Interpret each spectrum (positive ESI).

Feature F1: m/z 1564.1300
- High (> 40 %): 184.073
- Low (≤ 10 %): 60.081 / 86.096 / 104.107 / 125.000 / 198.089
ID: Probably PC 36:4, C44H80NO8P, as [2M+H]+. This ion alone may not settle the call. Confidence 0.89.
Fragment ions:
- 184.073 C5H15NO4P+
- 86.096 C5H12N+

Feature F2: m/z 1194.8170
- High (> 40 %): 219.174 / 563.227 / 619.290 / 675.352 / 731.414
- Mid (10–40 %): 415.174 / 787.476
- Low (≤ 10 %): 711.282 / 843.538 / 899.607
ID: Best ion formula, uncertain: C73H112NO12+. Confidence 0.35.
Fragment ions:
- 787.476 C48H67O9+
- 731.414 C44H59O9+
- 675.352 C40H51O9+
- 415.174 C23H27O7+
- 219.174 C15H23O+

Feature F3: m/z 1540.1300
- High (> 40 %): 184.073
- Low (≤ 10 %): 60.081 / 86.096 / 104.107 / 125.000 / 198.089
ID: Best ion formula, uncertain: C86H161N2O16P2+.
Fragment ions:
- 184.073 C5H15NO4P+
- 86.096 C5H12N+

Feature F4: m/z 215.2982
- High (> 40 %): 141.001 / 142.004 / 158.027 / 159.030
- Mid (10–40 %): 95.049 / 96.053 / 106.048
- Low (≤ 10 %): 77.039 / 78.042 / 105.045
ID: No confident match or formula.

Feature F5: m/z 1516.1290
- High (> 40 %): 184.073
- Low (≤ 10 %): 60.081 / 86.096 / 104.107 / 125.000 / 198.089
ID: Lipid PC 34:2 (C42H80NO8P, [2M+H]+); chains and positions are not fixed. This ion alone may not settle the call. Confidence 0.92.
Fragment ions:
- 184.073 C5H15NO4P+
- 86.096 C5H12N+

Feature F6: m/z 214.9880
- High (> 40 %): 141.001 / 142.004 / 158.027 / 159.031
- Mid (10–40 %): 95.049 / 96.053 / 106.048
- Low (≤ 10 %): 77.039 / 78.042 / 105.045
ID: No confident match or formula.

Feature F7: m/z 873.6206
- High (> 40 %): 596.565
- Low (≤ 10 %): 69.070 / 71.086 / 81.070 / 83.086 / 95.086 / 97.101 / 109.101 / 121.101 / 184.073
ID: Small ions: 109.101 C8H13+, 97.101 C7H13+, 95.086 C7H11+, 83.086 C6H11+, 81.070 C6H9+, 71.086 C5H11+, 69.070 C5H9+.

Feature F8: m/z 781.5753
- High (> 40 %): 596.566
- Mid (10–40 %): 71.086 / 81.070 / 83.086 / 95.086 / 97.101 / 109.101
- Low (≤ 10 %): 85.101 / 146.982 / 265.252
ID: Small ions: 109.101 C8H13+, 97.101 C7H13+, 95.086 C7H11+, 85.101 C6H13+, 83.086 C6H11+, 81.070 C6H9+, 71.086 C5H11+.

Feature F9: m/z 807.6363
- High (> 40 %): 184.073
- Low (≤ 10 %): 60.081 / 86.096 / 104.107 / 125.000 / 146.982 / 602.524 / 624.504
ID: Tentatively the lipid SM 42:5;O2 (C47H87N2O6P, [M+H]+). Confidence 0.68.
Fragment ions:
- 184.073 C5H15NO4P+
- 86.096 C5H12N+

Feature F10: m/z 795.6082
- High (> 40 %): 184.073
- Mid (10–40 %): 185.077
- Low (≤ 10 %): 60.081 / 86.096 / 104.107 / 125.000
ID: Probably PC O-38:5, C46H84NO7P, as [M+H]+. What was isolated is the M+1 isotope of that ion. Confidence 0.90.

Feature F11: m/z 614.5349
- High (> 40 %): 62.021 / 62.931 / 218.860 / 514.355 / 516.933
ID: Reads as inorganic or metal-containing ion. Confidence 0.65.

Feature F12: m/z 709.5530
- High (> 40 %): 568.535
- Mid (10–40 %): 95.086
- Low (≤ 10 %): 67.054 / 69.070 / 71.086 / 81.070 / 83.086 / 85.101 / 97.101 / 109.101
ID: Precursor loses C2H8NO4P to 568.535. Small ions: 109.101 C8H13+, 97.101 C7H13+, 95.086 C7H11+, 85.101 C6H13+, 83.086 C6H11+, 81.070 C6H9+, 71.086 C5H11+, 69.070 C5H9+, 67.054 C5H7+.

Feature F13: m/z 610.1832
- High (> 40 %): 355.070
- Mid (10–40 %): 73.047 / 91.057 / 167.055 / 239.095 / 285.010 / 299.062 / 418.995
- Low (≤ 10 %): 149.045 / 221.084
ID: Reads as siloxane background ion. Confidence 0.95.

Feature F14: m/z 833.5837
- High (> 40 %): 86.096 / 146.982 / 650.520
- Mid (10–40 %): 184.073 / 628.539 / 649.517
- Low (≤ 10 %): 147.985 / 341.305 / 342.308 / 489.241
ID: Probably PC 38:4, C46H84NO8P, as [M+Na]+. What was isolated is the M+1 isotope of that ion. Confidence 0.79.

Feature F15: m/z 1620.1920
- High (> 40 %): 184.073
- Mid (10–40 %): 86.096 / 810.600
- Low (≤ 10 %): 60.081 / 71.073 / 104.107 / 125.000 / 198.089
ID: Probably PC 38:4, C46H84NO8P, as [2M+H]+. This ion alone may not settle the call. Confidence 0.87.
Fragment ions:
- 184.073 C5H15NO4P+
- 125.000 C2H6O4P+
- 86.096 C5H12N+

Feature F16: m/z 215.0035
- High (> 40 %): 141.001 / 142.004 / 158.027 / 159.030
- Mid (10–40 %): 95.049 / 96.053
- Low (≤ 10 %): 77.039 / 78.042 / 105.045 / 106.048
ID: No annotation.

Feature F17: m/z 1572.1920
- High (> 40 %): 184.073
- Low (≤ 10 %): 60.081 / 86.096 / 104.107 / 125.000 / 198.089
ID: Probably PC 36:2, C44H84NO8P, as [2M+H]+. This ion alone may not settle the call. Confidence 0.90.
Fragment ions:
- 184.073 C5H15NO4P+
- 86.096 C5H12N+

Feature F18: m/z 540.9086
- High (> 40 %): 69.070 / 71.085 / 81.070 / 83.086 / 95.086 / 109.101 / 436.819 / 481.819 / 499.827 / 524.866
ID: Small ions: 109.101 C8H13+, 95.086 C7H11+, 83.086 C6H11+, 81.070 C6H9+, 71.085 C5H11+, 69.070 C5H9+.

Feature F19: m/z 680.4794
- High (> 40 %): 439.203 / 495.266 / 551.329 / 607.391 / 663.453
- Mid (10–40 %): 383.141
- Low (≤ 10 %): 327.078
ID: [M+NH4]+ of C42H63O4P, probably Tris(2,4-di-tert-butylphenyl)phosphate, CC(C)(C)c1ccc(OP(=O)(Oc2ccc(C(C)(C)C)cc2C(C)(C)C)Oc2ccc(C(C)(C)C)cc2C(C)(C)C)c(C(C)(C)C)c1. Confidence 0.71.
Fragment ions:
- 663.453 C42H64O4P+ (loss of NH3)
- 607.391 C38H56O4P+ (loss of C4H11N)
- 551.329 C34H48O4P+
- 495.266 C30H40O4P+
- 439.203 C26H32O4P+
- 383.141 C22H24O4P+
Candidates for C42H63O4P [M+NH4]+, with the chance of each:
- Tris(2,4-di-tert-butylphenyl)phosphate, CC(C)(C)c1ccc(OP(=O)(Oc2ccc(C(C)(C)C)cc2C(C)(C)C)Oc2ccc(C(C)(C)C)cc2C(C)(C)C)c(C(C)(C)C)c1, p=71%
- tris(3,5-ditert-butylphenyl) phosphate, CC(C)(C)c1cc(OP(=O)(Oc2cc(C(C)(C)C)cc(C(C)(C)C)c2)Oc2cc(C(C)(C)C)cc(C(C)(C)C)c2)cc(C(C)(C)C)c1, p=4%
- other, p=25%

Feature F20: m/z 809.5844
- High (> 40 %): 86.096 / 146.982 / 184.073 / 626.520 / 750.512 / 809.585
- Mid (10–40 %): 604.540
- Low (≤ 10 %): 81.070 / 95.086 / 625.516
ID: Tentatively the lipid PC 36:2 (C44H84NO8P, [M+Na]+). What was isolated is the M+1 isotope of that ion. Confidence 0.67.

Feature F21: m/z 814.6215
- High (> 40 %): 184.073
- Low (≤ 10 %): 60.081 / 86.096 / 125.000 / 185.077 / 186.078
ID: Probably PC 38:3, C46H86NO8P, as [M+H]+. What was isolated is the M+2 isotope of that ion. Confidence 0.77.

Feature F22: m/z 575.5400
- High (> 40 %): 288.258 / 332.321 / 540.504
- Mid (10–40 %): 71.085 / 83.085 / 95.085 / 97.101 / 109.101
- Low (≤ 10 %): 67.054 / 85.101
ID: Precursor loses H2O + NH3 to 540.504. Small ions: 109.101 C8H13+, 97.101 C7H13+, 95.085 C7H11+, 85.101 C6H13+, 83.085 C6H11+, 71.085 C5H11+, 67.054 C5H7+.

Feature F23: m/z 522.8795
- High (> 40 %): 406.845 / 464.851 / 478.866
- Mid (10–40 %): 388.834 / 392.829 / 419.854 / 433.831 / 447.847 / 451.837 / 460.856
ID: Reads as inorganic or metal-containing ion. Confidence 0.80.

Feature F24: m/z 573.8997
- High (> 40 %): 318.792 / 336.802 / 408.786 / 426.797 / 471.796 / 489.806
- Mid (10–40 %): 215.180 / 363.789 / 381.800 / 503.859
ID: Reads as inorganic or metal-containing ion. Confidence 0.80.

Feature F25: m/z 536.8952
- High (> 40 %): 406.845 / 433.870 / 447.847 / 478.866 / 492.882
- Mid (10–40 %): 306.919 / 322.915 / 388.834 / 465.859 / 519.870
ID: Reads as inorganic or metal-containing ion. Confidence 0.80.

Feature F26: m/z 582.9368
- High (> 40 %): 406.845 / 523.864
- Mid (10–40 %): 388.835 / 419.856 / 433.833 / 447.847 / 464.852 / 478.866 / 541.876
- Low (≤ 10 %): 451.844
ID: Reads as inorganic or metal-containing ion. Confidence 0.80.

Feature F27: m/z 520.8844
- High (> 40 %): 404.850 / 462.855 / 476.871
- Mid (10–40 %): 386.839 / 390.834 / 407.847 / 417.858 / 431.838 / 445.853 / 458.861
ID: Reads as inorganic or metal-containing ion. Confidence 0.80.

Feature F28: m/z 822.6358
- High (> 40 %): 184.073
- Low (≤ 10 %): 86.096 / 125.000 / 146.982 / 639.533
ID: Ion C48H89NO7P+, likely [M+H]+ of C48H88NO7P; structure open. Confidence 0.79.
Fragment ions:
- 184.073 C5H15NO4P+
- 86.096 C5H12N+

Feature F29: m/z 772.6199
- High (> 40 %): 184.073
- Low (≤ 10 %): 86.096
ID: Ion C44H87NO7P+, likely [M+H]+ of C44H86NO7P; structure open. Likely class: Glycerophospholipids. Confidence 0.89.
Fragment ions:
- 184.073 C5H15NO4P+
- 86.096 C5H12N+

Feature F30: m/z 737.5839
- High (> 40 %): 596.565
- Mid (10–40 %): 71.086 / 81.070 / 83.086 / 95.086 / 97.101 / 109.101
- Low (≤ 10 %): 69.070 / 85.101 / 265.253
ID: Precursor loses C2H8NO4P to 596.565. Small ions: 109.101 C8H13+, 97.101 C7H13+, 95.086 C7H11+, 85.101 C6H13+, 83.086 C6H11+, 81.070 C6H9+, 71.086 C5H11+, 69.070 C5H9+. Ranked ion formulas (unconfirmed): C44H82O6P+, score 0.46.

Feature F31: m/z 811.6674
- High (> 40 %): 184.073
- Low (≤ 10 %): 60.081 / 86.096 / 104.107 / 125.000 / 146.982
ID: Probably SM 42:3;O2, C47H91N2O6P, as [M+H]+. Confidence 0.77.
Fragment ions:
- 184.073 C5H15NO4P+
- 86.096 C5H12N+

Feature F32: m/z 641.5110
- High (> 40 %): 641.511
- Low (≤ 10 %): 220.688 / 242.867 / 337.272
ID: Ion formula C39H70NaO5+; adduct and structure open. This ion alone may not settle the call.

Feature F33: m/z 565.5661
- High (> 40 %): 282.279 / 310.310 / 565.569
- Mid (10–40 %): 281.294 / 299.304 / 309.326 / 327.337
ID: [M+H]+ of C36H72N2O2; probably N-[2-(hexadecanoylamino)ethyl]octadecanamide, CCCCCCCCCCCCCCCCCC(=O)NCCNC(=O)CCCCCCCCCCCCCCC or a near isomer. Likely class: Fatty Acyls. Confidence 0.73.
Fragment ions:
- 565.569 C36H73N2O2+ precursor
- 327.337 C20H43N2O+
- 310.310 C20H40NO+
- 309.326 C20H41N2+
- 282.279 C18H36NO+
Candidates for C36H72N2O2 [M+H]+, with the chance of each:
- N-[2-(hexadecanoylamino)ethyl]octadecanamide, CCCCCCCCCCCCCCCCCC(=O)NCCNC(=O)CCCCCCCCCCCCCCC, p=73%
- other, p=27%

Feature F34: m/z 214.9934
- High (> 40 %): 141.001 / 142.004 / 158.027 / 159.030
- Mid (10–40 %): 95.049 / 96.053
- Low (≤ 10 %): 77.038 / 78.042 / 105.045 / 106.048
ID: Unknown.
